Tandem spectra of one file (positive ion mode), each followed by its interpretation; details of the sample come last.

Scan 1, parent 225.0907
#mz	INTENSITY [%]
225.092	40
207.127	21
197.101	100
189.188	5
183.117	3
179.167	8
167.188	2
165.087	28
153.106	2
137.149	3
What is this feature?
Ion formula C15H13O2+; adduct and structure open. A better scan would help confirm this. Much of the strong signal is not assigned to this ion. Eluted at 271 s.

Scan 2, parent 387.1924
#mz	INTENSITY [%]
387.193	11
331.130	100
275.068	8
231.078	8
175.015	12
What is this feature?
Tentative composition C22H23N6O+. May be an in-source fragment. Eluted at 274 s.
Assigned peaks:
  331.130: C18H15N6O+ loss of C4H8
  387.193: C22H23N6O+ (precursor)

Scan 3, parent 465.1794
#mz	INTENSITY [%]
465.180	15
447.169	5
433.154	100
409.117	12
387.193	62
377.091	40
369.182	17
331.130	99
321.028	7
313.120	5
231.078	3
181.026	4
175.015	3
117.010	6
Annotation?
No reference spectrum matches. Candidate ion formulas, none certain: C20H35O8P2+ (score 0.65, explains 100%). The first would be C20H34O8P2 as [M+H]+. If C20H35O8P2+: main product ions: 447.169 C20H33O7P2+, 433.154 C19H31O7P2+, 409.117 C16H27O8P2+, 377.091 C15H23O7P2+, 369.182 C19H30O5P+, 321.028 C11H15O7P2+, 313.120 C15H22O5P+, 181.026 C5H10O5P+. Precursor loses CH4O to 433.154, C4H8 to 409.117. Eluted at 275 s.

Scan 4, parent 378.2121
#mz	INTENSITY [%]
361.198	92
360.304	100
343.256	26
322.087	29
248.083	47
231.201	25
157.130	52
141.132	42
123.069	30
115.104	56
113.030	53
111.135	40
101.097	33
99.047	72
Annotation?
Tentative composition C17H32NO8+. A better scan would help confirm this. Much of the strong signal is not assigned to this ion. Eluted at 277 s.

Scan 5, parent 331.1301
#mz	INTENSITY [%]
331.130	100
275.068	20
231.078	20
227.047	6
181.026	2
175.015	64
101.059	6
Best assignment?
Tentative composition C15H24O6P+. Eluted at 279 s.
Assigned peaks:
  101.059: C5H9O2+
  175.015: C6H8O4P+ loss of C9H16O2
  227.047: C10H12O4P+ loss of C5H12O2
  231.078: C10H16O4P+ loss of C5H8O2
  275.068: C11H16O6P+ loss of C4H8
  331.130: C15H24O6P+ (precursor)
Candidates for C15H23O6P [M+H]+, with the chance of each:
  CCCCOP(=O)(OCC1(CO)COC1)Oc1ccccc1 (in silico): 15%
  none of these: 85%

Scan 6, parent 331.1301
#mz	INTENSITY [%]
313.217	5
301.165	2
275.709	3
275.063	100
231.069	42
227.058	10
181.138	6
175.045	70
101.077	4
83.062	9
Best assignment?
Tentative composition C18H15N6O+. May be an in-source fragment. Eluted at 279 s.

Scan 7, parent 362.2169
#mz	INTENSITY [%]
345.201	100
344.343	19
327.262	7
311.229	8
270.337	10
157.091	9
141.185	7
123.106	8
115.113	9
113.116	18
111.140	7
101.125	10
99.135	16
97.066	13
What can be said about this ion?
Ion formula C17H32NO7+; adduct and structure open. A better scan would help confirm this. Much of the strong signal is not assigned to this ion. Eluted at 283 s.

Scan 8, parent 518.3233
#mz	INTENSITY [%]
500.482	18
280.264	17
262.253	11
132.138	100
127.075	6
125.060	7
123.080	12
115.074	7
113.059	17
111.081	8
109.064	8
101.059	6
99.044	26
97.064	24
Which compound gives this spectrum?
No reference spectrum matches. Formula: undetermined. By mass alone: 132.138 C7H18NO+, 127.075 C7H11O2+, 125.060 C7H9O2+, 123.080 C8H11O+, 113.059 C6H9O2+, 111.081 C7H11O+, 101.059 C5H9O2+, 99.044 C5H7O2+. Eluted at 283 s.

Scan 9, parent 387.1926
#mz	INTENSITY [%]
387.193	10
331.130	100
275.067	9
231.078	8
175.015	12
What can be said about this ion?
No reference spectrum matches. Candidate ion formulas, none certain: C19H32O6P+ (score 0.46, explains 100%). Precursor loses C4H8 to 331.130. Eluted at 284 s.

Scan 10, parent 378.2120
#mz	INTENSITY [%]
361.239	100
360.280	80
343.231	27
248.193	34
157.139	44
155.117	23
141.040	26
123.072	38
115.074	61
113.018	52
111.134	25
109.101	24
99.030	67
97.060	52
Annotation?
Tentative composition C17H32NO8+. A better scan would help confirm this. Eluted at 286 s.

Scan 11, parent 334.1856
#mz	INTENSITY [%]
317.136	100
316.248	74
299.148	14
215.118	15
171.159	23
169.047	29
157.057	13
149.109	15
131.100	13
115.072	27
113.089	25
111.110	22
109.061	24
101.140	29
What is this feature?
Ion formula C15H28NO7+; adduct and structure open. A better scan would help confirm this. Much of the strong signal is not assigned to this ion. Eluted at 288 s.

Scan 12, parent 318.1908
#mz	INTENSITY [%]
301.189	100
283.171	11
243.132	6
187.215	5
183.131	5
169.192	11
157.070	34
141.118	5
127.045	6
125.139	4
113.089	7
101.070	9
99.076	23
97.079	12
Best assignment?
Ion formula C15H28NO6+; adduct and structure open. A better scan would help confirm this. Eluted at 288 s.

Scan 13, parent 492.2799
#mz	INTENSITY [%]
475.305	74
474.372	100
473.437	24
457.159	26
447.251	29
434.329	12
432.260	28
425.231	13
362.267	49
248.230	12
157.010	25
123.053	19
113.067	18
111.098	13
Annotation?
Ion formula C23H42NO10+; adduct and structure open. A better scan would help confirm this. Eluted at 290 s.

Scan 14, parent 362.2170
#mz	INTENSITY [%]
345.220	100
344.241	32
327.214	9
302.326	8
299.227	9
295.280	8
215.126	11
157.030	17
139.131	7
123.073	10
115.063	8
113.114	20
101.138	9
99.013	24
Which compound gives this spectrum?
Tentative composition C17H32NO7+. A better scan would help confirm this. Much of the strong signal is not assigned to this ion. Eluted at 292 s.

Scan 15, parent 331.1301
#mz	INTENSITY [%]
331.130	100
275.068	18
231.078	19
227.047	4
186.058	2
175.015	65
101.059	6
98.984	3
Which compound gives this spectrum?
Tentative composition C15H24O6P+. Eluted at 293 s.
Assigned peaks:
  98.984: H4O4P+
  101.059: C5H9O2+
  175.015: C6H8O4P+ loss of C9H16O2
  227.047: C10H12O4P+ loss of C5H12O2
  231.078: C10H16O4P+ loss of C5H8O2
  275.068: C11H16O6P+ loss of C4H8
  331.130: C15H24O6P+ (precursor)
Candidates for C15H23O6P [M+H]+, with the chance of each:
  CCCCOP(=O)(OCC1(CO)COC1)Oc1ccccc1 (in silico): 15%
  none of these: 85%

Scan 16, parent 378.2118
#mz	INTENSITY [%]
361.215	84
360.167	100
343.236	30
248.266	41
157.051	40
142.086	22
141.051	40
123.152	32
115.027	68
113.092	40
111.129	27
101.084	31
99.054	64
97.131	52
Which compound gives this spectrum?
Tentative composition C17H32NO8+. A better scan would help confirm this. Much of the strong signal is not assigned to this ion. Eluted at 295 s.

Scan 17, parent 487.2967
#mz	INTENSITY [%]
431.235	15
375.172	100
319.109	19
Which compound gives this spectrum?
[M+H]+ of C29H43O4P; best candidate, uncertain: CC(C)(C)c1cc2c(c(C(C)(C)C)c1)OP(=O)(O)Oc1c(cc(C(C)(C)C)cc1C(C)(C)C)C2. Likely class: Organic phosphoric acids and derivatives. Eluted at 295 s.
Assigned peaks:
  319.109: C17H20O4P+ loss of C12H24
  375.172: C21H28O4P+ loss of C8H16
  431.235: C25H36O4P+ loss of C4H8
Candidates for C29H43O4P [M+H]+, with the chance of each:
  CC(C)(C)c1cc2c(c(C(C)(C)C)c1)OP(=O)(O)Oc1c(cc(C(C)(C)C)cc1C(C)(C)C)C2: 54%
  CC(C)(C)c1ccc2c(C(C)(C)C)c1Cc1c(C(C)(C)C)ccc(c1C(C)(C)C)OP(=O)(O)O2: 4%
  COP1(=O)Oc2c(cc(C(C)(C)C)cc2C(C)(C)C)-c2cc(C(C)(C)C)cc(C(C)(C)C)c2O1: 4%
  CC(C)(C)c1cc2c(c(C(C)(C)C)c1)Cc1c(cc(C(C)(C)C)cc1C(C)(C)C)OP(=O)(O)O2: 4%
  none of these: 34%

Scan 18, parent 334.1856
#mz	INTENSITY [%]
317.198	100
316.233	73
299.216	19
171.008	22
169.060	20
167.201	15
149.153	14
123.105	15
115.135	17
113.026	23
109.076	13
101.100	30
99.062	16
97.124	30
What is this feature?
Ion formula C15H28NO7+; adduct and structure open. A better scan would help confirm this. Much of the strong signal is not assigned to this ion. Eluted at 298 s.

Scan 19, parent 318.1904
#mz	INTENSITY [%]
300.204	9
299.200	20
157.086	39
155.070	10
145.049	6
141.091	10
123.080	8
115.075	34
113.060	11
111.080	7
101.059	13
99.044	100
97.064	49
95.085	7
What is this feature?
Likely formula C15H24O6 ([M+NH4]+, ion C15H28NO6+). Eluted at 299 s.
Assigned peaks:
  95.085: C7H11+
  97.064: C6H9O+
  99.044: C5H7O2+
  101.059: C5H9O2+
  111.080: C7H11O+
  113.060: C6H9O2+
  115.075: C6H11O2+
  123.080: C8H11O+ loss of C7H17NO5
  141.091: C8H13O2+ loss of C7H15NO4
  145.049: C6H9O4+ loss of C9H19NO2
  155.070: C8H11O3+ loss of C7H17NO3
  157.086: C8H13O3+ loss of C7H15NO3
Candidates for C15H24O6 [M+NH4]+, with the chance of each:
  CC=COC1C(C2COC(C)(C)O2)OC2OC(C)(C)OC21: 11%
  none of these: 89%

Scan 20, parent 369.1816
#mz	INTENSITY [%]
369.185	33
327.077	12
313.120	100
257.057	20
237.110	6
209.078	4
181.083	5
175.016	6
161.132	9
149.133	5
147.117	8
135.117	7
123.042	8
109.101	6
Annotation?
Tentative composition C21H25N2O4+. A better scan would help confirm this. Eluted at 300 s.

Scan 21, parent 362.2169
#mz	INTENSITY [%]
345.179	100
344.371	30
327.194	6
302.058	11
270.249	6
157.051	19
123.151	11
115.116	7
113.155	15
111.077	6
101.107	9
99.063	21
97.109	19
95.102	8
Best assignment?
Ion formula C17H32NO7+; adduct and structure open. A better scan would help confirm this. Eluted at 303 s.

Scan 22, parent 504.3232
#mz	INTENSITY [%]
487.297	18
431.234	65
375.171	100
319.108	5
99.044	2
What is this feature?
Tentative composition C29H47NO4P+. Eluted at 306 s.
Assigned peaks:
  319.108: C17H20O4P+ loss of C12H27N
  375.171: C21H28O4P+ loss of C8H19N
  431.234: C25H36O4P+ loss of C4H11N
  487.297: C29H44O4P+ loss of NH3
Candidates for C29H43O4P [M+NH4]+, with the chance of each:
  CC(C)(C)c1cc2c(c(C(C)(C)C)c1)OP(=O)(O)Oc1c(cc(C(C)(C)C)cc1C(C)(C)C)C2: 47%
  none of these: 53%

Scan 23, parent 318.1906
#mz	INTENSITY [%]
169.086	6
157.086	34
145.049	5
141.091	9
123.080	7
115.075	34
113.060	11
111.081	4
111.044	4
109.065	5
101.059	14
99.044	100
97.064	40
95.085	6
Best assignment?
Likely formula C15H24O6 ([M+NH4]+, ion C15H28NO6+). Eluted at 310 s.
Assigned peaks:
  95.085: C7H11+
  97.064: C6H9O+
  99.044: C5H7O2+
  101.059: C5H9O2+
  109.065: C7H9O+
  111.044: C6H7O2+
  111.081: C7H11O+
  113.060: C6H9O2+
  115.075: C6H11O2+
  123.080: C8H11O+ loss of C7H17NO5
  141.091: C8H13O2+ loss of C7H15NO4
  145.049: C6H9O4+ loss of C9H19NO2
  157.086: C8H13O3+ loss of C7H15NO3
  169.086: C9H13O3+ loss of C6H15NO3
Candidates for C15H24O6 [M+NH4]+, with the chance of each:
  CC=COC1C(C2COC(C)(C)O2)OC2OC(C)(C)OC21: 11%
  none of these: 89%

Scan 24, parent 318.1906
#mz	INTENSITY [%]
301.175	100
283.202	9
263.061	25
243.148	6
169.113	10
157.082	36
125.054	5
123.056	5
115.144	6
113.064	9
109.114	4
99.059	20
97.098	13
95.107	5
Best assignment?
Ion formula C15H28NO6+; adduct and structure open. A better scan would help confirm this. Much of the strong signal is not assigned to this ion. Eluted at 310 s.

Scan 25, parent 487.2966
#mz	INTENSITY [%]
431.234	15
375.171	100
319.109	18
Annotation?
[M+H]+ of C29H43O4P; best candidate, uncertain: CC(C)(C)c1cc2c(c(C(C)(C)C)c1)OP(=O)(O)Oc1c(cc(C(C)(C)C)cc1C(C)(C)C)C2. Likely class: Organic phosphoric acids and derivatives. Eluted at 316 s.
Assigned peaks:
  319.109: C17H20O4P+ loss of C12H24
  375.171: C21H28O4P+ loss of C8H16
  431.234: C25H36O4P+ loss of C4H8
Candidates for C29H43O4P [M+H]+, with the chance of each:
  CC(C)(C)c1cc2c(c(C(C)(C)C)c1)OP(=O)(O)Oc1c(cc(C(C)(C)C)cc1C(C)(C)C)C2: 54%
  CC(C)(C)c1ccc2c(C(C)(C)C)c1Cc1c(C(C)(C)C)ccc(c1C(C)(C)C)OP(=O)(O)O2: 4%
  COP1(=O)Oc2c(cc(C(C)(C)C)cc2C(C)(C)C)-c2cc(C(C)(C)C)cc(C(C)(C)C)c2O1: 4%
  CC(C)(C)c1cc2c(c(C(C)(C)C)c1)Cc1c(cc(C(C)(C)C)cc1C(C)(C)C)OP(=O)(O)O2: 4%
  none of these: 34%

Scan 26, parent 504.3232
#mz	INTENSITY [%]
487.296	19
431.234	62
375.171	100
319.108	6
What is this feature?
Tentative composition C29H47NO4P+. Eluted at 317 s.
Assigned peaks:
  319.108: C17H20O4P+ loss of C12H27N
  375.171: C21H28O4P+ loss of C8H19N
  431.234: C25H36O4P+ loss of C4H11N
  487.296: C29H44O4P+ loss of NH3
Candidates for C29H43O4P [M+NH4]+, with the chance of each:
  CC(C)(C)c1cc2c(c(C(C)(C)C)c1)OP(=O)(O)Oc1c(cc(C(C)(C)C)cc1C(C)(C)C)C2: 47%
  none of these: 53%

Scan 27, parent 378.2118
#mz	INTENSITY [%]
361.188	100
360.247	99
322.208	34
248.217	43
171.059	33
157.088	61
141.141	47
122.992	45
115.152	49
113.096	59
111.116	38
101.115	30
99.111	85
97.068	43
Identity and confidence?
Tentative composition C17H32NO8+. A better scan would help confirm this. Eluted at 317 s.

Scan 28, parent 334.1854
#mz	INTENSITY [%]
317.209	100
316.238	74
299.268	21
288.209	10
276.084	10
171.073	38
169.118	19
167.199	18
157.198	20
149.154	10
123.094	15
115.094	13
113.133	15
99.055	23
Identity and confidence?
Ion formula C15H28NO7+; adduct and structure open. A better scan would help confirm this. Much of the strong signal is not assigned to this ion. Eluted at 320 s.

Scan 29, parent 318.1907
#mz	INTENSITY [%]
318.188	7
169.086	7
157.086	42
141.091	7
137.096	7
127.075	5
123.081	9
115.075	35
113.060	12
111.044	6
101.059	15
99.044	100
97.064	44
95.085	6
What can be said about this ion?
Likely formula C15H24O6 ([M+NH4]+, ion C15H28NO6+). Eluted at 321 s.
Assigned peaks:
  95.085: C7H11+
  97.064: C6H9O+
  99.044: C5H7O2+
  101.059: C5H9O2+
  111.044: C6H7O2+
  113.060: C6H9O2+
  115.075: C6H11O2+
  123.081: C8H11O+ loss of C7H17NO5
  127.075: C7H11O2+ loss of C8H17NO4
  137.096: C9H13O+ loss of C6H15NO5
  141.091: C8H13O2+ loss of C7H15NO4
  157.086: C8H13O3+ loss of C7H15NO3
  169.086: C9H13O3+ loss of C6H15NO3
  318.188: C15H28NO6+ (precursor)
Candidates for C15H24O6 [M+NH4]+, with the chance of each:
  CC=COC1C(C2COC(C)(C)O2)OC2OC(C)(C)OC21: 11%
  none of these: 89%

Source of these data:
Instrument: LTQ Velos ETD
Run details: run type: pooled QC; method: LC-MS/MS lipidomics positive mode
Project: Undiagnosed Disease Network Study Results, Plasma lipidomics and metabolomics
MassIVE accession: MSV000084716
